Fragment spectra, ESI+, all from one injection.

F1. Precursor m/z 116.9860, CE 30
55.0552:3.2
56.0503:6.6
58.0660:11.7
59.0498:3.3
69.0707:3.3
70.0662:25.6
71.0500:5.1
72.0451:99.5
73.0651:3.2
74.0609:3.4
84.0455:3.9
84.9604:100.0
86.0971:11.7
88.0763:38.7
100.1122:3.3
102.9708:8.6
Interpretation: Mass differences fit CH4O to 84.9604. No confident formula. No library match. It comes off at 404 s.

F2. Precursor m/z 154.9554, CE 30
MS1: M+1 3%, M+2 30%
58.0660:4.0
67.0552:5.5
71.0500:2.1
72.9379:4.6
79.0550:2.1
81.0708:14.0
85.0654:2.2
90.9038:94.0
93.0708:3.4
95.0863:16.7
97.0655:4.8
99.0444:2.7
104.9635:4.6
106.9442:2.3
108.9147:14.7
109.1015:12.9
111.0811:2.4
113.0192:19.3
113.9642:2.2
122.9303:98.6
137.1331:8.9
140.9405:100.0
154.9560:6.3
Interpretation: Mass differences fit CH4O to 122.9303, C2H6O to 108.9147. No confident formula. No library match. It comes off at 406 s.

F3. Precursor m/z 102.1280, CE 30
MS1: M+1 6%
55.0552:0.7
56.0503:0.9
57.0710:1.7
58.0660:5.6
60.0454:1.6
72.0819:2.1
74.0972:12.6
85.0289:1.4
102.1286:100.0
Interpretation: Mass differences fit C2H4 to 74.0972, C2H7N to 57.0710. Main product ions: 74.0972 C4H12N+, 72.0819 C4H10N+, 58.0660 C3H8N+, 57.0710 C4H9+. Tentatively Triethylamine, CCN(CC)CC (C6H15N, [M+H]+). It comes off at 407 s.
Ranked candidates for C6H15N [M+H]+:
  0.55 Triethylamine, CCN(CC)CC
  0.45 none of these

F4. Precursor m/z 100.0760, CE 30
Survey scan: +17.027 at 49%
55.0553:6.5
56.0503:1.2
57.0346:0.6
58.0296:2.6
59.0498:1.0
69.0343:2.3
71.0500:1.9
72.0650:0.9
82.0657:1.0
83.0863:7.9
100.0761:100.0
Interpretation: Mass differences fit H2O to 82.0657, CH5N to 69.0343, C3H6 to 58.0296, CH3NO to 55.0553. Best ion formula, uncertain: C5H10NO+. It comes off at 405 s.

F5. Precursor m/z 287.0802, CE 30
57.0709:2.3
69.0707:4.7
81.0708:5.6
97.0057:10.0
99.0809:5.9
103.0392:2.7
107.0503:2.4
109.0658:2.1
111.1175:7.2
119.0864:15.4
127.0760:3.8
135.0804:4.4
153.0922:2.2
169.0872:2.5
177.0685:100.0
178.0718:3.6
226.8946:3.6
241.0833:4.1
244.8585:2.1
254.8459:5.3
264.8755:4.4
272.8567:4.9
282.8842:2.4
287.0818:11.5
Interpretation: Fragment formulas: 177.0685 C7H14O3P+, 119.0864 C9H11+. Likely formula C9H20O6P2 ([M+H]+, ion C9H21O6P2+). It comes off at 406 s.
Ranked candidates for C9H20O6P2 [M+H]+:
  0.38 CCC1(COP(C)(=O)OC)COP(C)(=O)OC1
  0.09 CCC1(COP(C)(=O)CO)COP(C)(=O)OC1
  0.08 COP1(=O)OC(C)(P(=O)(OC)OC)CC1(C)C
  0.45 none of these

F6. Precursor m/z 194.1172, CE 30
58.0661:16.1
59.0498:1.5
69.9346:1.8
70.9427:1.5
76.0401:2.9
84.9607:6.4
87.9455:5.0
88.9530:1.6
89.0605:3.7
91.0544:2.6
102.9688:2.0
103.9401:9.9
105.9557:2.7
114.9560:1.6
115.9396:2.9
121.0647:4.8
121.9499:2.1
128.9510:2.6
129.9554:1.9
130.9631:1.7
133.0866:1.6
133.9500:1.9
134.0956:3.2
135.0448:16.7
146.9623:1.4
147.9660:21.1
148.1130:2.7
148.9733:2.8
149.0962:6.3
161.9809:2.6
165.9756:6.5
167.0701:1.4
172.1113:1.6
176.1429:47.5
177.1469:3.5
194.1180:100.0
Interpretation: Mass differences fit CH3NO to 149.0962, C3H9N to 135.0448. The ion is C11H16NO2+. A better scan would help confirm this. It comes off at 404 s.

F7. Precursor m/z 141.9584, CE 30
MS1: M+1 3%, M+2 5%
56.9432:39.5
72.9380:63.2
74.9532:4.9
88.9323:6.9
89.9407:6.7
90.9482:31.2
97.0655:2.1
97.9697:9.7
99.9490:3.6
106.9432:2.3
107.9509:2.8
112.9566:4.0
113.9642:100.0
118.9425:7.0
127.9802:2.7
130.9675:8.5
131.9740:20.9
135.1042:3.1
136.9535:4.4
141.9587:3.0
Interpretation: Reads as inorganic or metal-containing ion. It comes off at 406 s.

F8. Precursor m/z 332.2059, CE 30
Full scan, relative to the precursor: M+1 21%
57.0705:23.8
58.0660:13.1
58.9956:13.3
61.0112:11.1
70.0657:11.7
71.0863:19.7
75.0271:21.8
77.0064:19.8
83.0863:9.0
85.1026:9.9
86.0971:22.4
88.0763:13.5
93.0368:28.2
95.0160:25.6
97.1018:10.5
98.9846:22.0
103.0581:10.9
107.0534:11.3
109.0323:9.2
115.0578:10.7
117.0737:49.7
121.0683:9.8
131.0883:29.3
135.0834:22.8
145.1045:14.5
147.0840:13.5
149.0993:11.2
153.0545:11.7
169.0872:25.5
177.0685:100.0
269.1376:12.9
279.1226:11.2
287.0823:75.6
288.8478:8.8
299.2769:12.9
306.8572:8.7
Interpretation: Best ion formula, uncertain: C16H30NO6+. This spectrum alone may not be enough to confirm it. Much of the strong signal is not assigned to this ion. It comes off at 406 s.

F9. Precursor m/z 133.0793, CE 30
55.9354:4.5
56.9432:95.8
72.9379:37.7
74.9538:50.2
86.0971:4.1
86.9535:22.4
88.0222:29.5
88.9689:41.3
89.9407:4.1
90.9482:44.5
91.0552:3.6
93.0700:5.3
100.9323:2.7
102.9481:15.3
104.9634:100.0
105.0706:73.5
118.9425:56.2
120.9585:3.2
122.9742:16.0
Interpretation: Mass differences fit C2H7N to 88.0222. Peaks explained: 88.0222 C3H6NS+, 86.0971 C5H12N+. Best ion formula, uncertain: C5H13N2S+. Much of the strong signal is not assigned to this ion. It comes off at 405 s.

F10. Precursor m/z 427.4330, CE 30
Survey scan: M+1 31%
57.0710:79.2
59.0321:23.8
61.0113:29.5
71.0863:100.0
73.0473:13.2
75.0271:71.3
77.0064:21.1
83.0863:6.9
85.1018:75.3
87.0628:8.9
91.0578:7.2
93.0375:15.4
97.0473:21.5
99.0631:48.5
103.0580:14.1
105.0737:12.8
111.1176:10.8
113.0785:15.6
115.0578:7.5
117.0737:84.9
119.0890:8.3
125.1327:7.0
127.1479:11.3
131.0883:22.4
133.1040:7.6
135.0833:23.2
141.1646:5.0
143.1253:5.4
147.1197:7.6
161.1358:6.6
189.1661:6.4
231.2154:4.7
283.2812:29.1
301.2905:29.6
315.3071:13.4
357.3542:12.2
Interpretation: Small ions: 125.1327 C9H17+, 111.1176 C8H15+, 85.1018 C6H13+, 83.0863 C6H11+, 71.0863 C5H11+. No confident formula. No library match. It comes off at 405 s.

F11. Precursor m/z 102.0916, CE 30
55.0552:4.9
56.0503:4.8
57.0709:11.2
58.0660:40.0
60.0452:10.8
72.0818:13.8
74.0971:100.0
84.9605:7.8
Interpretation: Mass differences fit CO to 74.0971, CH2O to 72.0818, C3H6 to 60.0452, CH3NO to 57.0709. Fragment formulas: 74.0971 C4H12N+, 72.0818 C4H10N+, 58.0660 C3H8N+, 57.0709 C4H9+. Best ion formula, uncertain: C5H12NO+. It comes off at 405 s.

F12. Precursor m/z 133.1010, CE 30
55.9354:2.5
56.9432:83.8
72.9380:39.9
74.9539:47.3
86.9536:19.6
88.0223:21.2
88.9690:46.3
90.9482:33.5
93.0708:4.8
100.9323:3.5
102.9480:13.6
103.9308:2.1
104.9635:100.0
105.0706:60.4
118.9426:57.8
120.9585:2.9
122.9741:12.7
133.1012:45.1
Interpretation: Reads as inorganic or metal-containing ion. The spectrum may be mixed. It comes off at 404 s.

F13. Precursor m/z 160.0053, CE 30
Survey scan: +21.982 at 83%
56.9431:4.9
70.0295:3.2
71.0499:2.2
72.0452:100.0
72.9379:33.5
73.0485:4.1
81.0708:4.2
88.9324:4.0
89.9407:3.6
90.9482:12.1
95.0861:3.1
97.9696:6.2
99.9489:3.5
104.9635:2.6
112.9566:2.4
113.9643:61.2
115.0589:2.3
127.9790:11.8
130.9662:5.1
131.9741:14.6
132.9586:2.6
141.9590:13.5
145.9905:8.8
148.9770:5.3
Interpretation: Reads as inorganic or metal-containing ion. It comes off at 407 s.

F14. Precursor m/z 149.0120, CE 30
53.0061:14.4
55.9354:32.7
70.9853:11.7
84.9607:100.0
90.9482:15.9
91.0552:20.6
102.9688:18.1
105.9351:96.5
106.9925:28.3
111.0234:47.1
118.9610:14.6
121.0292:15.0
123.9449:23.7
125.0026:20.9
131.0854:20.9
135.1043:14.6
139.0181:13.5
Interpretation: Reads as inorganic or metal-containing ion. It comes off at 404 s.

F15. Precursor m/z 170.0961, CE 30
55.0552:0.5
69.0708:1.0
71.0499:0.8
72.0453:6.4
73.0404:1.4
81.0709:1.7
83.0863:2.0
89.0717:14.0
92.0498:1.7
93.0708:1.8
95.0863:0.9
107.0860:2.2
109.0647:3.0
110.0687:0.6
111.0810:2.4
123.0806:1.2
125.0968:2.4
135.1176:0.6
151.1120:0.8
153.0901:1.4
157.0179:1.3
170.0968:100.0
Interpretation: Mass differences fit C6H6 to 92.0498. Main product ions: 93.0708 C7H9+, 92.0498 C6H6N+, 81.0709 C6H9+. The ion is C12H12N+. It comes off at 405 s.

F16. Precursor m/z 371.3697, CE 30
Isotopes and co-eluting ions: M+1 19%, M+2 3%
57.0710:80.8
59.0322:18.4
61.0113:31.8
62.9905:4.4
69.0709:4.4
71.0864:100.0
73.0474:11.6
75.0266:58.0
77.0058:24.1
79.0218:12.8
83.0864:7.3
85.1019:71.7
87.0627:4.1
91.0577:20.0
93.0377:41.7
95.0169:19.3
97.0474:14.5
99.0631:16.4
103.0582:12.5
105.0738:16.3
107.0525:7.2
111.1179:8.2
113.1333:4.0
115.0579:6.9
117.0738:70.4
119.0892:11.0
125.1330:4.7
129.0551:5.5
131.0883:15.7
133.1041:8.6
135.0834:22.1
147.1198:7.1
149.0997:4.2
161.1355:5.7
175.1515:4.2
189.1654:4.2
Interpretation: Small ions: 129.0551 C6H9O3+, 85.1019 C6H13+, 83.0864 C6H11+. No confident formula. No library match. It comes off at 408 s.

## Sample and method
Source: Homo sapiens
Acquired on: Agilent 6545 QTOF
Preparation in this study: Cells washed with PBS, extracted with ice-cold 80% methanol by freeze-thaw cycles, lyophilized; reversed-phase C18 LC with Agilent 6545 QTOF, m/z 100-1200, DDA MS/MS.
Material: breast cancer cells
Extract: 80% methanol
Strain: MDA-MB-231
Genotype: control (empty vector)
This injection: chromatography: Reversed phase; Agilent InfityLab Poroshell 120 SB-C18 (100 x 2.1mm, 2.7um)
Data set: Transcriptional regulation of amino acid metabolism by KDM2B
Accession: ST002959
